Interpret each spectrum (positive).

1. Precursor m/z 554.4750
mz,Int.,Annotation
121.099,299,C9H13+
135.115,267,C10H15+
219.209,383,C16H27+
237.219,499,C16H29O+
252.267,288,C17H34N+
264.266,973,C18H34N+
265.269,286,
282.279,263,C18H36NO+
284.293,307,C18H38NO+
312.250,999,C18H34NO3+
313.254,285,
326.264,264,C19H36NO3+
520.506,242,
538.515,495,
-> Tentatively CC(C)CCCCCCCCCCCC(=O)OC(CCCCCCCCCCC(C)C)CC(=O)NCC(=O)O or a related isomer (C33H63NO5, [M+H]+). Likely class: Carboxylic acids and derivatives. Estimated probability 0.52. tR 10.2 min.
Structure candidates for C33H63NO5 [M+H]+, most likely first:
CC(C)CCCCCCCCCCCC(=O)OC(CCCCCCCCCCC(C)C)CC(=O)NCC(=O)O: 0.14
Topostin B-553, CCCCCCCCCCCCCC(CC(=O)NCC(=O)O)OC(=O)CCCCCCCCCCCC(C)C: 0.10
something else: 0.76

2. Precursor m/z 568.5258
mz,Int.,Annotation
254.282,167,C17H36N+
264.266,133,C18H34N+
266.282,521,C18H36N+
267.230,635,C17H31O2+
267.286,104,
268.233,98,
284.255,122,C17H34NO2+
284.293,438,C18H38NO+
308.292,132,C20H38NO+
532.506,189,C35H66NO2+ (loss of 2 H2O)
550.516,999,C35H68NO3+ (loss of H2O)
551.521,450,
552.529,511,
553.536,106,
-> A weak lead: Cer 35:1;O3, C35H69NO4, [M+H]+. Estimated probability 0.67. tR 10.2 min.

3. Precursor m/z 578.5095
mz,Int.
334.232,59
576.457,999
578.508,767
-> Ion formula C34H69NNaO4+; adduct and structure open. This ion alone may not settle the call. tR 10.1 min.

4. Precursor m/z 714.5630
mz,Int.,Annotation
215.178,138,C16H23+
229.159,82,C16H21O+
321.255,179,C24H33+
339.264,333,C24H35O+
340.266,119,
414.297,999,C26H40NO3+
415.302,267,
592.519,82,
593.521,101,C41H69O2+
683.497,186,
684.492,94,
711.475,133,
711.541,330,
712.551,183,
-> Likely formula C44H75NO6 ([M+H]+, ion C44H76NO6+). Estimated probability 0.86. tR 10.3 min.
Structure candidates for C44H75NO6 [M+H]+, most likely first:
CCCCCCCCC=CCCCCCCCC(=O)OC1CCC2(C)C(CCC3C2CC(O)C2(C)C(C(C)CCC(=O)NCC(=O)O)CCC32)C1 (in silico): 0.14
something else: 0.86

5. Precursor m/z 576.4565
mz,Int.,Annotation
334.232,71,C18H33NNaO3+
335.237,12,
348.249,14,C19H35NNaO3+
519.437,6,
576.456,999,precursor
-> Likely NAGly 15:0/16:0, CCCCCCCCCCCCCCC(=O)OC(CCCCCCCC)CCCCCCC(=O)NCC(=O)O or a close isomer (C33H63NO5, [M+Na]+). Likely class: Carboxylic acids and derivatives. Estimated probability 0.88. tR 10.1 min.
Structure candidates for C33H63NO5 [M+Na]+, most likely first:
Topostin B-553, CCCCCCCCCCCCCC(CC(=O)NCC(=O)O)OC(=O)CCCCCCCCCCCC(C)C: 0.29
NAGly 15:0/16:0, CCCCCCCCCCCCCCC(=O)OC(CCCCCCCC)CCCCCCC(=O)NCC(=O)O: 0.26
CC(C)CCCCCCCCCCCC(=O)OC(CCCCCCCCCCC(C)C)CC(=O)NCC(=O)O: 0.08
CC(C)CCCCCCCCCCCC(CC(=O)NCC(=O)O)OC(=O)CCCCCCCCCCC(C)C: 0.05
something else: 0.32

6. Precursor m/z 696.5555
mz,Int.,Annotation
135.115,89,C10H15+
149.130,75,C11H17+
158.078,58,C7H12NO3+
161.132,68,C12H17+
177.124,56,
187.146,50,C14H19+
323.270,300,C24H35+
324.273,112,
339.264,65,C24H35O+
341.281,510,C24H37O+
342.284,137,
414.297,84,C26H40NO3+
416.313,999,C26H42NO3+
417.315,330,
-> Likely CCCCCC=CCC=CCCCCCCCC(=O)OC1CCC2(C)C(CCC3C2CCC2(C)C(C(C)CCC(=O)NCC(=O)O)CCC32)C1 or a close isomer (C44H73NO5, [M+H]+). Likely class: Steroids and steroid derivatives. Estimated probability 0.72. tR 10.5 min.
Structure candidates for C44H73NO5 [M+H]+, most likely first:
CCCCCC=CCC=CCCCCCCCC(=O)OC1CCC2(C)C(CCC3C2CCC2(C)C(C(C)CCC(=O)NCC(=O)O)CCC32)C1: 0.72
something else: 0.28

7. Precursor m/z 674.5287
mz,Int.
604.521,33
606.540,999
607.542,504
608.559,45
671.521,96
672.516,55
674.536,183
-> Likely inorganic or metal-containing ion. Estimated probability 0.80. tR 10.6 min.

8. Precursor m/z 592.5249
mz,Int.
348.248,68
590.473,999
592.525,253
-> Ion formula C35H71NNaO4+; adduct and structure open. This ion alone may not settle the call. Some main peaks are unassigned, so the spectrum may be mixed. tR 10.3 min.

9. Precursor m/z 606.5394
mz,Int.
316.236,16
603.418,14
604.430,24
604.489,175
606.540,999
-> Ion formula C36H73NNaO4+; adduct and structure open. This ion alone may not settle the call. tR 10.6 min.

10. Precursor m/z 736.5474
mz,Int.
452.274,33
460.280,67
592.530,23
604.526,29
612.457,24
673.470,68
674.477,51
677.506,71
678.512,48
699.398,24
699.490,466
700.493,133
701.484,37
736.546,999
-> Best ion formula, uncertain: C44H75NNaO6+. A better scan would help confirm this. tR 10.4 min.

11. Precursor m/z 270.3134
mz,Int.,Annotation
102.127,58,C6H16N+
158.189,41,C10H24N+
186.219,369,C12H28N+ (loss of C6H12)
187.221,46,
254.246,55,
270.313,999,precursor
-> Best ion formula, uncertain: C18H40N+. Estimated probability 0.80. tR 10.2 min.

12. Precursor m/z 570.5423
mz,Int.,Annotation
254.282,115,C17H36N+
266.283,544,C18H36N+
267.229,199,C17H31O2+
267.283,112,
268.261,115,C17H34NO+
284.293,832,C18H38NO+
285.296,171,
298.309,93,C19H40NO+
534.522,368,C35H68NO2+ (loss of 2 H2O)
535.524,148,
550.516,385,
551.519,162,
552.531,999,C35H70NO3+ (loss of H2O)
553.535,424,
-> A weak lead: Cer 35:0;O3, C35H71NO4, [M+H]+. Estimated probability 0.51. tR 10.2 min.

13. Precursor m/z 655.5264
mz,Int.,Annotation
135.115,65,C10H15+
145.100,136,C11H13+
149.130,107,C11H17+
201.163,84,C15H21+
215.178,88,C16H23+
227.143,98,C16H19O+
245.151,186,C16H21O2+
309.255,689,C23H33+
310.258,173,
337.250,434,C24H33O+
338.255,82,
355.261,999,C24H35O2+
356.265,264,
652.498,158,
-> Likely formula C42H70O5 ([M+H]+, ion C42H71O5+). Likely class: Steroids and steroid derivatives. A better scan would help confirm this. Estimated probability 0.90. tR 10.5 min.
Structure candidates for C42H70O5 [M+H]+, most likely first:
12-keto lithocholic acid-oleic acid, CCCCCCCCC=CCCCCCCCC(=O)OC1CCC2(C)C(CCC3C2CC(=O)C2(C)C(C(C)CCC(=O)O)CCC32)C1 (in silico): 0.17
something else: 0.83

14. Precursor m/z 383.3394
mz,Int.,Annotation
186.112,65,
187.120,681,C12H15N2+
188.126,92,
199.117,34,
213.137,53,C14H17N2+
368.318,104,
369.321,34,
383.340,999,precursor
-> Best ion formula, uncertain: C26H43N2+. Estimated probability 0.82. tR 10.4 min.

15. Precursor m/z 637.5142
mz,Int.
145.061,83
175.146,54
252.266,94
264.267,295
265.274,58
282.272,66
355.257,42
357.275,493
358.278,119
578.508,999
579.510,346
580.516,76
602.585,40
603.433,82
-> Best ion formula, uncertain: C42H69O4+. A better scan would help confirm this. tR 10.1 min.

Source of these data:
Source: Homo sapiens
Mass spectrometer: maXis
Preparation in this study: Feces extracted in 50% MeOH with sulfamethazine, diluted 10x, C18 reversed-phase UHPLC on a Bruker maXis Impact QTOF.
Clinical group: HIV infection with opioid and methamphetamine addiction
Extract: 50% methanol
Method: C18 RP-UHPLC, Bruker maXis Impact
Material: feces
Treatment: no buffer
Data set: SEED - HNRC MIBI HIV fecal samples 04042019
